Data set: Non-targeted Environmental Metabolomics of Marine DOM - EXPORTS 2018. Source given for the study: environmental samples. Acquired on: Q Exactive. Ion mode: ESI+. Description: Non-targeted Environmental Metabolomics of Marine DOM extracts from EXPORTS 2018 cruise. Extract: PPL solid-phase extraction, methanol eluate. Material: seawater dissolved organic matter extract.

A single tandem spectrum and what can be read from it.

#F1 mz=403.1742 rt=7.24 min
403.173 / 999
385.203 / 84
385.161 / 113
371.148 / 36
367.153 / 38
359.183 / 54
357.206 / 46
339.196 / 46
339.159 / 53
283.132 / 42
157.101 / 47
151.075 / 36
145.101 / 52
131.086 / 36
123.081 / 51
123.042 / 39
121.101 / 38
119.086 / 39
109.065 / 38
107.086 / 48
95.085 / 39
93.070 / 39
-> Ion formula probably C20H28NaO7+. A better scan would help confirm this. Confidence 0.80.
Peak assignments: m/z 403.173 precursor; m/z 371.148 C19H24NaO6+ (CH4O lost); m/z 359.183 C19H28NaO5+ (CO2 lost); m/z 283.132 C18H19O3+; m/z 157.101 C12H13+; m/z 151.075 C9H11O2+; m/z 145.101 C11H13+; m/z 131.086 C10H11+; m/z 123.042 C5H8NaO2+; m/z 121.101 C9H13+; m/z 119.086 C9H11+; m/z 109.065 C7H9O+; m/z 107.086 C8H11+; m/z 95.085 C7H11+; m/z 93.070 C7H9+
